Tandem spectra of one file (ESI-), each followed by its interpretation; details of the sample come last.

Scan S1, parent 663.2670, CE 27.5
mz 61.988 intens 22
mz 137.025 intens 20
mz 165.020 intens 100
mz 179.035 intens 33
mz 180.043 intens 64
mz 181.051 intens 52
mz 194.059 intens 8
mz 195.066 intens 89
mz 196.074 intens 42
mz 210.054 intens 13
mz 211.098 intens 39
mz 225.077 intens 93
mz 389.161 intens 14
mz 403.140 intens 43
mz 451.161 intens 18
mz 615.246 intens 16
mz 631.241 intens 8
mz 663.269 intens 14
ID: Not annotated.

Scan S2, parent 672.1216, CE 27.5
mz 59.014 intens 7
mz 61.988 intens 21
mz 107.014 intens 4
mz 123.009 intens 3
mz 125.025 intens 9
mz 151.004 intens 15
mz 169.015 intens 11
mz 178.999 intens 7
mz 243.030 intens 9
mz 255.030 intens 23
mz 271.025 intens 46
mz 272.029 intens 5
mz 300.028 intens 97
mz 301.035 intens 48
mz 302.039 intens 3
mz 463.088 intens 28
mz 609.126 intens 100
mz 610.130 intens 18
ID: Low-mass fragments fit 125.025 C6H5O3-, 59.014 C2H3O2-.

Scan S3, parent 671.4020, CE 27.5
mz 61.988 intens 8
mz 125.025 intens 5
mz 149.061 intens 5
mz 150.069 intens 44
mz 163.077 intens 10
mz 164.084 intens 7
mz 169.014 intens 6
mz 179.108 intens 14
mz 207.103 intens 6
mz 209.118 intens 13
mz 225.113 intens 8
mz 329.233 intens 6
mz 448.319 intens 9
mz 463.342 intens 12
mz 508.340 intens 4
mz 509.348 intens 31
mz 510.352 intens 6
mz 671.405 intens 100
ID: Low-mass fragments fit 125.025 C6H5O3-.

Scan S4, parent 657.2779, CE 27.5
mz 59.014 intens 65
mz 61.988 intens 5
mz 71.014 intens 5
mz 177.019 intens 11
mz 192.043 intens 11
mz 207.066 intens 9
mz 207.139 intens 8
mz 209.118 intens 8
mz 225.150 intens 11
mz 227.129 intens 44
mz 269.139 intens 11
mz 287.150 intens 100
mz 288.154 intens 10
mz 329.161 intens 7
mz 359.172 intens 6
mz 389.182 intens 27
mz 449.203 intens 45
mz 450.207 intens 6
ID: Low-mass fragments fit 71.014 C3H3O2-, 59.014 C2H3O2-.

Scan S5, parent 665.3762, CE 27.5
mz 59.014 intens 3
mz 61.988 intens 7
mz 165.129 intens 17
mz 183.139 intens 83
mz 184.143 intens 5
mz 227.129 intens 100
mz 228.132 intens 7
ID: Formula candidates: C33H53N4O10-, score 0.26. Low-mass fragments fit 165.129 C11H17O-.

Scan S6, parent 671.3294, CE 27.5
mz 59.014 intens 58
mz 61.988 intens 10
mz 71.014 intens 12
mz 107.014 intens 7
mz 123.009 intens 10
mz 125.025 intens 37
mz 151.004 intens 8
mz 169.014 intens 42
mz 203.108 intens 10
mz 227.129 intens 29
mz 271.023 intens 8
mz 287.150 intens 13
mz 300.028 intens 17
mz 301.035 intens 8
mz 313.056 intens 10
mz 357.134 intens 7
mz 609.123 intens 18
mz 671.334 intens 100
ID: Formula candidates: C34H47N4O10-, score 0.28. Low-mass fragments fit 125.025 C6H5O3-, 71.014 C3H3O2-, 59.014 C2H3O2-.

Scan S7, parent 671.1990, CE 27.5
mz 59.014 intens 3 "C2H3O2-"
mz 71.014 intens 4 "C3H3O2-"
mz 83.014 intens 13 "C4H3O2-"
mz 107.014 intens 9
mz 121.030 intens 3 "C7H5O2-"
mz 122.038 intens 3
mz 123.009 intens 14
mz 125.025 intens 49 "C6H5O3-"
mz 139.004 intens 4
mz 140.012 intens 3
mz 151.004 intens 7
mz 168.007 intens 5
mz 169.014 intens 59 "C7H5O5-"
mz 183.030 intens 5 "C8H7O5-"
mz 313.056 intens 18 "C13H13O9-"
mz 343.118 intens 7 "C19H19O6-"
mz 357.134 intens 7 "C20H21O6-"
mz 671.199 intens 100 "C33H35O15- (precursor)"
ID: [M-H]- of C33H36O15; a weak lead is COc1cc(C2OCC3C(c4ccc(OC5OC(COC(=O)c6cc(O)c(O)c(O)c6)C(O)C(O)C5O)c(OC)c4)OCC23)ccc1O or something close to it.
Candidates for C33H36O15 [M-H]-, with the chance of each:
- COc1cc(C2OCC3C(c4ccc(OC5OC(COC(=O)c6cc(O)c(O)c(O)c6)C(O)C(O)C5O)c(OC)c4)OCC23)ccc1O (0.38)
- not listed (0.62)

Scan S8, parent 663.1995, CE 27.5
mz 59.014 intens 7 "C2H3O2-"
mz 69.035 intens 4 "C4H5O-"
mz 71.014 intens 12 "C3H3O2-"
mz 73.030 intens 15 "C3H5O2-"
mz 85.030 intens 27 "C4H5O2-"
mz 87.009 intens 100 "C3H3O3-"
mz 95.014 intens 4 "C5H3O2-"
mz 97.030 intens 25 "C5H5O2-"
mz 103.040 intens 12 "C4H7O3-"
mz 113.025 intens 9 "C5H5O3-"
mz 115.004 intens 10 "C4H3O4-"
mz 157.014 intens 9 "C6H5O5-"
mz 175.025 intens 72 "C6H7O6-"
mz 217.035 intens 17 "C8H9O7-"
mz 303.072 intens 46 "C12H15O9-"
mz 304.076 intens 3
mz 321.083 intens 57 "C12H17O10-"
mz 322.086 intens 4
ID: Tentative composition C24H39O21-. Class: Organooxygen compounds.

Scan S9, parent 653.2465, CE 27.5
mz 59.014 intens 65 "C2H3O2-"
mz 71.014 intens 92 "C3H3O2-"
mz 73.030 intens 54 "C3H5O2-"
mz 85.030 intens 44 "C4H5O2-"
mz 89.025 intens 53 "C3H5O3-"
mz 101.025 intens 100 "C4H5O3-"
mz 113.025 intens 33 "C5H5O3-"
mz 134.038 intens 32 "C8H6O2-•"
mz 145.051 intens 77 "C6H9O4-"
mz 146.038 intens 45 "C9H6O2-•"
mz 161.046 intens 57 "C6H9O5-"
mz 179.056 intens 80 "C6H11O6-"
mz 179.071 intens 25 "C10H11O3-"
mz 221.067 intens 24 "C8H13O7-"
mz 247.082 intens 41 "C10H15O7-"
mz 313.129 intens 38 "C15H21O7-"
mz 635.236 intens 28 "C31H39O14- (loss of H2O)"
mz 653.245 intens 35 "C31H41O15- (precursor)"
ID: C31H41O15-; most likely C31H42O15 as [M-H]-. No structure assigned.

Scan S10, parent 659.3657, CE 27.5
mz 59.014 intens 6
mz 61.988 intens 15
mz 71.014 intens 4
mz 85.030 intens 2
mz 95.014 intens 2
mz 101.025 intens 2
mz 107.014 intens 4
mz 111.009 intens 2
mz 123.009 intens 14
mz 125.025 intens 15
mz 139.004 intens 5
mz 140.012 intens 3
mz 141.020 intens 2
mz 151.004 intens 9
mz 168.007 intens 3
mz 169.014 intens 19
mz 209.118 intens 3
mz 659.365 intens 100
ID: Formula candidates: C34H51N4O9-, score 0.30. Low-mass fragments fit 141.020 C6H5O4-, 125.025 C6H5O3-, 111.009 C5H3O3-, 101.025 C4H5O3-, 95.014 C5H3O2-, 85.030 C4H5O2-, 71.014 C3H3O2-, 59.014 C2H3O2-.

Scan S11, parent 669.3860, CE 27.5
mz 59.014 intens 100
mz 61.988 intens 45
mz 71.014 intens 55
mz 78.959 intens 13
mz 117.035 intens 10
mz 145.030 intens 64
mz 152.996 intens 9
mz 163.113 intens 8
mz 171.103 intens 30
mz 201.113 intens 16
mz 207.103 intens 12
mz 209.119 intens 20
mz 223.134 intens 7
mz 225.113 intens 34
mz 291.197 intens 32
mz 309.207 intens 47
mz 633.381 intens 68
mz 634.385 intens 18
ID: Low-mass fragments fit 171.103 C9H15O3-, 163.113 C11H15O-, 71.014 C3H3O2-, 59.014 C2H3O2-.

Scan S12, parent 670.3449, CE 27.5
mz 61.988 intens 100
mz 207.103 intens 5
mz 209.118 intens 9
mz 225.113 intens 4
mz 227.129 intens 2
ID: Formula candidates: C33H52NO13-, score 0.48.

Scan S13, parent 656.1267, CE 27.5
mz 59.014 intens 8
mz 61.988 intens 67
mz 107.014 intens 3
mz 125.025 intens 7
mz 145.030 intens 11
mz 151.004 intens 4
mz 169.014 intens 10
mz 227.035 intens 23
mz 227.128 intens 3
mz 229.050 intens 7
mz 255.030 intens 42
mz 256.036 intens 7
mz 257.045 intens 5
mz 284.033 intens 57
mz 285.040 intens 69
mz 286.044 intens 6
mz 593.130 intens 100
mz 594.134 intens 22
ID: Low-mass fragments fit 125.025 C6H5O3-, 59.014 C2H3O2-.

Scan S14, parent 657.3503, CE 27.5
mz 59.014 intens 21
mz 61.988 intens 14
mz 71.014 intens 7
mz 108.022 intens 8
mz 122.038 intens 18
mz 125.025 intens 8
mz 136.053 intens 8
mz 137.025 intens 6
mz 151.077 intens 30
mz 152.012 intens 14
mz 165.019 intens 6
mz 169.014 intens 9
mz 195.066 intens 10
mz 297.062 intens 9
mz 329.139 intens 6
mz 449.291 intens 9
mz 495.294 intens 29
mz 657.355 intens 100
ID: Formula candidates: C32H54N2O10P-, score 0.15. Low-mass fragments fit 151.077 C9H11O2-, 125.025 C6H5O3-, 71.014 C3H3O2-, 59.014 C2H3O2-.

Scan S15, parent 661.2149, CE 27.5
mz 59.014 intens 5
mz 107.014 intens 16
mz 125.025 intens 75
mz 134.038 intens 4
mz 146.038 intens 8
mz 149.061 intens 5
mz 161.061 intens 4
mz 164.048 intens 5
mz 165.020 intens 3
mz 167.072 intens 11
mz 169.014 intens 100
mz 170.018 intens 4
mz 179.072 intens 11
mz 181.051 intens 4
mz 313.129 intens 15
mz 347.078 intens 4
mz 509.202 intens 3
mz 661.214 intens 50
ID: Formula candidates: C32H37O15-, score 0.71. The first would be C32H38O15 as [M-H]-. Under C32H37O15-: peaks explained: 347.078 C17H15O8-, 313.129 C15H21O7-, 179.072 C10H11O3-, 169.014 C7H5O5-, 167.072 C9H11O3-, 149.061 C9H9O2-, 125.025 C6H5O3-, 59.014 C2H3O2-.

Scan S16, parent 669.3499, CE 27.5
mz 59.014 intens 5 "C2H3O2-"
mz 71.014 intens 4 "C3H3O2-"
mz 83.050 intens 4 "C5H7O-"
mz 89.024 intens 2
mz 101.025 intens 4
mz 163.113 intens 3
mz 167.108 intens 4
mz 179.144 intens 4
mz 195.139 intens 10 "C12H19O2-"
mz 205.124 intens 10 "C13H17O2-"
mz 209.118 intens 85 "C12H17O3-"
mz 210.122 intens 5
mz 223.134 intens 100 "C13H19O3-"
mz 224.137 intens 8
mz 227.129 intens 15 "C12H19O4-"
mz 235.082 intens 4
mz 253.093 intens 10 "C9H17O8-"
mz 459.223 intens 12 "C22H35O10-"
ID: Tentative composition C34H53O13-.

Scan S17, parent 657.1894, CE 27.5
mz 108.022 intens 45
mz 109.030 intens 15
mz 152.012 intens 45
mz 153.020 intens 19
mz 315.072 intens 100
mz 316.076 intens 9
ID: Formula candidates: C36H34O10P-, score 0.26; C25H37O20-, score 0.16. Low-mass fragments fit 109.030 C6H5O2-.

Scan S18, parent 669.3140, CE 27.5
mz 59.014 intens 7 "C2H3O2-"
mz 61.988 intens 12
mz 69.035 intens 5 "C4H5O-"
mz 71.014 intens 6 "C3H3O2-"
mz 101.025 intens 4 "C4H5O3-"
mz 161.098 intens 4 "C11H13O-"
mz 179.108 intens 7 "C11H15O2-"
mz 197.118 intens 38 "C11H17O3-"
mz 207.103 intens 4 "C12H15O3-"
mz 209.118 intens 83 "C12H17O3-"
mz 210.122 intens 6
mz 211.134 intens 4 "C12H19O3-"
mz 223.133 intens 4 "C13H19O3-"
mz 225.114 intens 4 "C12H17O4-"
mz 253.093 intens 4 "C9H17O8-"
mz 307.227 intens 8 "C19H31O3-"
mz 505.352 intens 4
mz 669.313 intens 100 "C33H49O14- (precursor)"
ID: Tentative composition C33H49O14-.

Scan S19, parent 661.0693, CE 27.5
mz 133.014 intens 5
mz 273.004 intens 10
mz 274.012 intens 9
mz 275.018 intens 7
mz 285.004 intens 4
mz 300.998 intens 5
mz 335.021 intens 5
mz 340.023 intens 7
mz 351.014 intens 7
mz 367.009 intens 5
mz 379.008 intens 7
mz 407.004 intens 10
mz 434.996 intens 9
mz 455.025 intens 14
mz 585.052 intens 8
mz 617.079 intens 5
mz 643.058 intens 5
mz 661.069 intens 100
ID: No confident match or formula.

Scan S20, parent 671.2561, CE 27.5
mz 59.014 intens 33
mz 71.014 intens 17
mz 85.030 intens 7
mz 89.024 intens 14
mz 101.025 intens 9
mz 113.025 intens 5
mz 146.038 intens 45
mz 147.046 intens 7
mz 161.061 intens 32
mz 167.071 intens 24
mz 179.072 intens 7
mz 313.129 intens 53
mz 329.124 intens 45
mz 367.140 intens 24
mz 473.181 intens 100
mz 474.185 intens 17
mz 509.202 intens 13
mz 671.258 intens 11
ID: Formula candidates: C31H43O16-, score 0.71. Under C31H43O16-: fragments: 509.202 C25H33O11-, 473.181 C25H29O9-, 367.140 C18H23O8-, 329.124 C15H21O8-, 313.129 C15H21O7-, 179.072 C10H11O3-, 167.071 C9H11O3-, 161.061 C10H9O2-, 147.046 C9H7O2-, 113.025 C5H5O3-, 101.025 C4H5O3-, 89.024 C3H5O3-, 85.030 C4H5O2-, 71.014 C3H3O2-, 59.014 C2H3O2-.

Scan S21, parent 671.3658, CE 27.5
mz 59.014 intens 54 "C2H3O2-"
mz 61.988 intens 40
mz 71.014 intens 18 "C3H3O2-"
mz 123.009 intens 34
mz 125.025 intens 41 "C6H5O3-"
mz 135.045 intens 16 "C8H7O2-"
mz 136.053 intens 29 "C8H8O2-•"
mz 150.069 intens 88 "C9H10O2-•"
mz 151.004 intens 21
mz 161.025 intens 17 "C9H5O3-"
mz 164.085 intens 19 "C10H12O2-•"
mz 165.092 intens 32 "C10H13O2-"
mz 169.014 intens 46 "C7H5O5-"
mz 179.108 intens 41 "C11H15O2-"
mz 227.129 intens 15 "C12H19O4-"
mz 329.197 intens 19 "C17H29O6-"
mz 509.310 intens 100
mz 510.314 intens 20
ID: Tentative composition C34H55O13-.

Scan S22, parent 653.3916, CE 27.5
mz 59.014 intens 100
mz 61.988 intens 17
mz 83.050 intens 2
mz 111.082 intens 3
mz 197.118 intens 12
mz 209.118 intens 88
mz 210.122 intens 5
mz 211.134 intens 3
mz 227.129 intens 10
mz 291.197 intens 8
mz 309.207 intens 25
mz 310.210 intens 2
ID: Formula candidates: C36H53N4O7-, score 0.37. Low-mass fragments fit 59.014 C2H3O2-.

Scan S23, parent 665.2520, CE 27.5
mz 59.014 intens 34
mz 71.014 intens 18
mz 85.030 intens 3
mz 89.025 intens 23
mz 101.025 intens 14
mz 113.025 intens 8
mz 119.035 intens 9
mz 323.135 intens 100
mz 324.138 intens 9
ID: Formula candidates: C26H41N4O16-, score 0.56. Under C26H41N4O16-: peaks explained: 323.135 C13H23O9-, 119.035 C4H7O4-, 113.025 C5H5O3-, 101.025 C4H5O3-, 89.025 C3H5O3-, 71.014 C3H3O2-, 59.014 C2H3O2-.

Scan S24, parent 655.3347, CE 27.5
mz 59.014 intens 68 "C2H3O2-"
mz 61.988 intens 15
mz 71.014 intens 9 "C3H3O2-"
mz 73.029 intens 6 "C3H5O2-"
mz 101.025 intens 5 "C4H5O3-"
mz 113.025 intens 4 "C5H5O3-"
mz 153.092 intens 10 "C9H13O2-"
mz 205.124 intens 8 "C13H17O2-"
mz 209.119 intens 4 "C12H17O3-"
mz 225.149 intens 4 "C13H21O3-"
mz 227.129 intens 22 "C12H19O4-"
mz 255.030 intens 4
mz 284.033 intens 5
mz 285.040 intens 13 "C15H9O6-"
mz 287.150 intens 4 "C14H23O6-"
mz 593.130 intens 11
mz 637.326 intens 5
mz 655.334 intens 100 "C33H51O13- (precursor)"
ID: Tentative composition C33H51O13-.

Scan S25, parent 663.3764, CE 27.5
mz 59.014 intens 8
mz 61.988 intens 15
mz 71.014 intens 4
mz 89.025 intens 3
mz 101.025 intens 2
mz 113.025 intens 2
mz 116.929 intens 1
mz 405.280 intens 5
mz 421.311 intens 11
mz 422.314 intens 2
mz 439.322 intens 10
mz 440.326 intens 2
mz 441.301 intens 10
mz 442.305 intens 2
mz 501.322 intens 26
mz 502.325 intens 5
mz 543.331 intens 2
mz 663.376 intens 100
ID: Low-mass fragments fit 113.025 C5H5O3-, 101.025 C4H5O3-, 89.025 C3H5O3-, 71.014 C3H3O2-, 59.014 C2H3O2-.

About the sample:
Organism listed for the study: Quercus aliena var. acutiserrata
Mass spectrometer: Q Exactive
Study: Reference metabolome of Quercus aliena var. acutiserrata, several tissues, redundant spectra removed
